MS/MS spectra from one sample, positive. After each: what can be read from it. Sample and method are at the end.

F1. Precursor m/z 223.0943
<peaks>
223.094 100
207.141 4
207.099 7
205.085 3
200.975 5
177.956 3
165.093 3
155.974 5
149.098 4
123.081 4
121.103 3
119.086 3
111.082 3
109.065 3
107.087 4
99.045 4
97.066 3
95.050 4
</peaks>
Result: Composition C10H16NaO4+; not identified further. This scan alone may not settle the call. RT 82 s.

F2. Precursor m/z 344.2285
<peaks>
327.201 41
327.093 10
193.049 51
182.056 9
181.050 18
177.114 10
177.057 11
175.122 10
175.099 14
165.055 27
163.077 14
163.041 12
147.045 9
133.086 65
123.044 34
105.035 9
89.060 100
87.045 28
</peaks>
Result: [M+NH4]+ of C14H30O8, probably heptaethylene glycol, OCCOCCOCCOCCOCCOCCOCCO. RT 82 s.
Possible structures for C14H30O8 [M+NH4]+ (probability): heptaethylene glycol, OCCOCCOCCOCCOCCOCCOCCO: 0.78; something else: 0.22
Assigned peaks: 87.045 = C4H7O2+; 89.060 = C4H9O2+ (*CCOCCO); 123.044 = C7H7O2+; 133.086 = C6H13O3+ (*CCOCCOCCO); 165.055 = C9H9O3+; 175.099 = C11H13NO+•; 327.201 = C14H31O8+ loss of NH3

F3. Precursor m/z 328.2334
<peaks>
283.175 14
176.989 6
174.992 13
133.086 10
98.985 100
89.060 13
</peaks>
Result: Best ion formula, uncertain: C14H34NO7+. This scan alone may not settle the call. Much of the strong signal is not assigned to this ion. RT 87 s.

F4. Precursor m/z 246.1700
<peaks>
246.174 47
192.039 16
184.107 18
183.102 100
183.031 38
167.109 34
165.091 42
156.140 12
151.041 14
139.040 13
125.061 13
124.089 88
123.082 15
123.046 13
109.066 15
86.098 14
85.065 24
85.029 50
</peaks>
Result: Best ion formula, uncertain: C12H24NO4+. RT 91 s.

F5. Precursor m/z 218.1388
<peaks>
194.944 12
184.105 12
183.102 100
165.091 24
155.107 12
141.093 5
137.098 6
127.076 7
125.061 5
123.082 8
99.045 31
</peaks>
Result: Ion C10H20NO4+, likely [M+NH4]+ of C10H16O4; structure open. This scan alone may not settle the call. RT 85 s.
Possible structures for C10H16O4 [M+NH4]+ (probability): 6,9-dioxo-decanoic acid, CC(=O)CCC(=O)CCCCC(=O)O: 0.21; something else: 0.79
Assigned peaks: 99.045 = C5H7O2+; 127.076 = C7H11O2+ loss of C3H9NO2; 155.107 = C9H15O2+ loss of CH5NO2; 165.091 = C10H13O2+ loss of 2 H2O + NH3; 183.102 = C10H15O3+ loss of H2O + NH3

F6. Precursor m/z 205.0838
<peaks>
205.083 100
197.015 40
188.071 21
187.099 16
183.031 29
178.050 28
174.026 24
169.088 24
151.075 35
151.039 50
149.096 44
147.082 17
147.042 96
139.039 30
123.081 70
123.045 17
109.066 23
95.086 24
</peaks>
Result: Best ion formula, uncertain: C10H14NaO3+. RT 84 s.

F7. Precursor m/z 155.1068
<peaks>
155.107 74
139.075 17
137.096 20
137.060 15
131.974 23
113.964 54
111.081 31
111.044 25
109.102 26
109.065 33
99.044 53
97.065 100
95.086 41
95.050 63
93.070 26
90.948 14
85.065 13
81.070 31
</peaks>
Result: Ion C9H15O2+, likely [M+H]+ of C9H14O2; structure open. RT 82 s.
Assigned peaks: 81.070 = C6H9+ loss of C3H6O2; 85.065 = C5H9O+ loss of C4H6O; 93.070 = C7H9+ loss of C2H6O2; 95.050 = C6H7O+ loss of C3H8O; 95.086 = C7H11+ loss of C2H4O2; 97.065 = C6H9O+ loss of C3H6O; 99.044 = C5H7O2+ loss of C4H8; 109.065 = C7H9O+ loss of C2H6O; 109.102 = C8H13+ loss of CH2O2; 111.044 = C6H7O2+ loss of C3H8; 111.081 = C7H11O+ loss of C2H4O; 137.096 = C9H13O+ loss of H2O; 139.075 = C8H11O2+ loss of CH4; 155.107 = precursor

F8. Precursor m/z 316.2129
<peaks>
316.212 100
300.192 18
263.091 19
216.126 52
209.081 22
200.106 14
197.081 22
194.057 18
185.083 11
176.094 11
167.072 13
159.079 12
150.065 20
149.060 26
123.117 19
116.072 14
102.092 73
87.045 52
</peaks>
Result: Composition C16H30NO5+; not identified further. This scan alone may not settle the call. RT 81 s.

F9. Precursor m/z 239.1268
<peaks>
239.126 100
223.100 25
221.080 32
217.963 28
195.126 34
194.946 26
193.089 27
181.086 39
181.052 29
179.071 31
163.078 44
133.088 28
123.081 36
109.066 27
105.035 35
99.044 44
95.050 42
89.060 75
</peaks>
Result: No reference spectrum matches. No confident formula. Fragments with one fitting formula: 123.081 C8H11O+, 99.044 C5H7O2+, 95.050 C6H7O+, 89.060 C4H9O2+. RT 87 s.

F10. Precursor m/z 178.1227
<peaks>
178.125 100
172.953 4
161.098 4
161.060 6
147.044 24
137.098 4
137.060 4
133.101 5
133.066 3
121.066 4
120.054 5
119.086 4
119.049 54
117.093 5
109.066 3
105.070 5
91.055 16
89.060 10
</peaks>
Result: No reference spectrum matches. No confident formula. Precursor loses CH3NO to 133.101, C3H9N to 119.049. Fragments with one fitting formula: 133.101 C10H13+, 119.086 C9H11+, 105.070 C8H9+, 91.055 C7H7+. RT 87 s.

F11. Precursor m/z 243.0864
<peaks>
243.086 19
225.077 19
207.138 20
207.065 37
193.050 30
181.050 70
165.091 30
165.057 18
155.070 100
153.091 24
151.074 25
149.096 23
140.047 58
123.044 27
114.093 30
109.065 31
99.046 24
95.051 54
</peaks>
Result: Tentatively 2,3-dihydroxy-1-(4-hydroxy-3,5-dimethoxyphenyl)propan-1-one, COc1cc(C(=O)C(O)CO)cc(OC)c1O (C11H14O6, [M+H]+). RT 84 s.

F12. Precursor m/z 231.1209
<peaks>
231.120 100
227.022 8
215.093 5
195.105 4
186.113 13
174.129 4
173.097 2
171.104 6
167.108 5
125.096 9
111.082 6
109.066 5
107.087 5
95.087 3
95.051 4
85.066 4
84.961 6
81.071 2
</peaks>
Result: Best ion formula, uncertain: C9H20NaO5+. Another ion of the same compound would help confirm this. RT 82 s.

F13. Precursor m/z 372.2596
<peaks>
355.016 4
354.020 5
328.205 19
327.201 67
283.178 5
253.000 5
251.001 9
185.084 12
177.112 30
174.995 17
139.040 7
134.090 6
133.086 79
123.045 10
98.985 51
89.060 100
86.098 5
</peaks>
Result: Ion C16H38NO8+, likely [M+NH4]+ of C16H34O8; structure open. This scan alone may not settle the call. RT 90 s.
Possible structures for C16H34O8 [M+NH4]+ (probability): CCOCCOCCOCCOCCOCCOCCOCCO: 0.16; something else: 0.84
Assigned peaks: 89.060 = C4H9O2+; 123.045 = C7H7O2+; 133.086 = C6H13O3+; 139.040 = C7H7O3+; 177.112 = C8H17O4+; 327.201 = C14H31O8+ loss of C2H7N

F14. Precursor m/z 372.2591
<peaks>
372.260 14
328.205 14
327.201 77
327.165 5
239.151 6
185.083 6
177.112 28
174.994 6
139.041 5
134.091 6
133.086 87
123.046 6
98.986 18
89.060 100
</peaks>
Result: Ion C16H38NO8+, likely [M+NH4]+ of C16H34O8; structure open. Class: Organooxygen compounds. RT 96 s.
Possible structures for C16H34O8 [M+NH4]+ (probability): CCOCCOCCOCCOCCOCCOCCOCCO: 0.30; CCC(O)COCCOCCOCCOCCOCCOCCO: 0.05; something else: 0.65
Assigned peaks: 89.060 = C4H9O2+; 133.086 = C6H13O3+; 177.112 = C8H17O4+; 327.201 = C14H31O8+ loss of C2H7N; 372.260 = precursor

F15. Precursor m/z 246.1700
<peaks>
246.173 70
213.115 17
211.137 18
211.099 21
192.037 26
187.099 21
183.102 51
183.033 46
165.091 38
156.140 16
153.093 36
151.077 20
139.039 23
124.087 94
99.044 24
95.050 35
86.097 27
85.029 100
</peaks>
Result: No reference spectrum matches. No confident formula. Fragments with one fitting formula: 124.087 C6H10N3+, 99.044 C5H7O2+, 86.097 C5H12N+, 85.029 C4H5O2+. RT 97 s.

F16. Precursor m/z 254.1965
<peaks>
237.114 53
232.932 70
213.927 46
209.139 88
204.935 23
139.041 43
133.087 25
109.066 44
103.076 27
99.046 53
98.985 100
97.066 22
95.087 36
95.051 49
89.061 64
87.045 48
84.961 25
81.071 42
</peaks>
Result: Best ion formula, uncertain: C11H28NO5+. This scan alone may not settle the call. RT 80 s.

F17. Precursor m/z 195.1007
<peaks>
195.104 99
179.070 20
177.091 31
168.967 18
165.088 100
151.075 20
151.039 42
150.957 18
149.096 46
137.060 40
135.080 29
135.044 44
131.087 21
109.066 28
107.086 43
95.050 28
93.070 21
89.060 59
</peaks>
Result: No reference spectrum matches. No confident formula. Precursor loses H2O to 177.091, CH2O2 to 149.096, C2H4O2 to 135.080. Fragments with one fitting formula: 149.096 C10H13O+, 135.080 C9H11O+, 107.086 C8H11+, 95.050 C6H7O+, 93.070 C7H9+, 89.060 C4H9O2+. RT 82 s.

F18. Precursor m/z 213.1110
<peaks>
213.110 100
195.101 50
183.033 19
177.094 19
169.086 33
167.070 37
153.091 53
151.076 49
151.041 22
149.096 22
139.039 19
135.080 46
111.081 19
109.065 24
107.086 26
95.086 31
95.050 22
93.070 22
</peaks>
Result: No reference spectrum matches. No confident formula. Precursor loses H2O to 195.101, C2H6O to 167.070, C2H4O2 to 153.091, CH2O2 + H2O to 149.096. Fragments with one fitting formula: 111.081 C7H11O+, 109.065 C7H9O+, 107.086 C8H11+, 95.086 C7H11+, 95.050 C6H7O+, 93.070 C7H9+. RT 89 s.

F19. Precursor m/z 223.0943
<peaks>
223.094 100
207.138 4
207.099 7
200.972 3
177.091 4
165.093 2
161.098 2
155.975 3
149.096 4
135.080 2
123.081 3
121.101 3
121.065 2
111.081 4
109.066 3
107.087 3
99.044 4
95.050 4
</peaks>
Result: Composition C10H16NaO4+; not identified further. This scan alone may not settle the call. RT 88 s.

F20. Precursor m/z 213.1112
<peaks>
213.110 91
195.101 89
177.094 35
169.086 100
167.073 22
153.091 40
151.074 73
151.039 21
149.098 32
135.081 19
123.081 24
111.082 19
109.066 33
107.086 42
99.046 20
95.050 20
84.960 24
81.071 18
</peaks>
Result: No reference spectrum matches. No confident formula. Precursor loses H2O to 195.101, C2H4O2 to 153.091. Fragments with one fitting formula: 135.081 C9H11O+, 123.081 C8H11O+, 107.086 C8H11+, 95.050 C6H7O+. RT 83 s.

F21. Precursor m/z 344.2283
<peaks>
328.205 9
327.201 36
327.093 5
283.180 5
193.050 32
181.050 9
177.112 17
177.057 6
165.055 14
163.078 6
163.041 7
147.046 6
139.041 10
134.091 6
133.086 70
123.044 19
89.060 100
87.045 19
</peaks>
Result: [M+NH4]+ of C14H30O8, probably heptaethylene glycol, OCCOCCOCCOCCOCCOCCOCCO. RT 89 s.
Possible structures for C14H30O8 [M+NH4]+ (probability): heptaethylene glycol, OCCOCCOCCOCCOCCOCCOCCO: 0.80; something else: 0.20
Assigned peaks: 87.045 = C4H7O2+; 89.060 = C4H9O2+ (*CCOCCO); 123.044 = C7H7O2+; 133.086 = C6H13O3+ (*CCOCCOCCO); 165.055 = C9H9O3+; 177.112 = C8H17O4+ (*CCOCCOCCOCCO); 327.201 = C14H31O8+ loss of NH3

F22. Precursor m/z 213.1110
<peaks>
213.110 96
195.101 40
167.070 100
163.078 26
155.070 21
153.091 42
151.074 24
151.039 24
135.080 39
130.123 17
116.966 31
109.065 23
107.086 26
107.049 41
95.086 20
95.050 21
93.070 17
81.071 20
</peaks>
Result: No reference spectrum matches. No confident formula. Precursor loses H2O to 195.101, C2H6O to 167.070, C2H4O2 to 153.091. Fragments with one fitting formula: 155.070 C8H11O3+, 135.080 C9H11O+, 109.065 C7H9O+, 107.086 C8H11+, 107.049 C7H7O+, 95.086 C7H11+, 95.050 C6H7O+, 93.070 C7H9+. RT 95 s.

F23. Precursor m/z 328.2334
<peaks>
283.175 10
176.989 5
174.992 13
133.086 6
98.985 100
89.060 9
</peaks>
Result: Best ion formula, uncertain: C14H34NO7+. This scan alone may not settle the call. Much of the strong signal is not assigned to this ion. RT 81 s.

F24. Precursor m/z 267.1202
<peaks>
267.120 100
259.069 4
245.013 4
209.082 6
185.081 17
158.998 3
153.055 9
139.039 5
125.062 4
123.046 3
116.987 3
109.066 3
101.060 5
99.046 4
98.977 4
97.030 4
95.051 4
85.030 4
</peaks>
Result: Best ion formula, uncertain: C12H20NaO5+. This scan alone may not settle the call. RT 89 s.

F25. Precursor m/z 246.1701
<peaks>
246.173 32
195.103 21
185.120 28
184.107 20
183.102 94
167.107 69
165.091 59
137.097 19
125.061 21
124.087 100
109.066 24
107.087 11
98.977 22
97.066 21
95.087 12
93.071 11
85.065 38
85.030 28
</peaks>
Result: Composition C12H24NO4+; not identified further. This scan alone may not settle the call. RT 79 s.

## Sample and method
Listed for the study as a whole: Homo sapiens, environmental samples
MS platform: Orbitrap (Q-Exactive)
Study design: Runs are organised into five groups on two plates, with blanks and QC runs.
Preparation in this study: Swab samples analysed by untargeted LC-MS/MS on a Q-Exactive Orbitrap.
Material: swab
MassIVE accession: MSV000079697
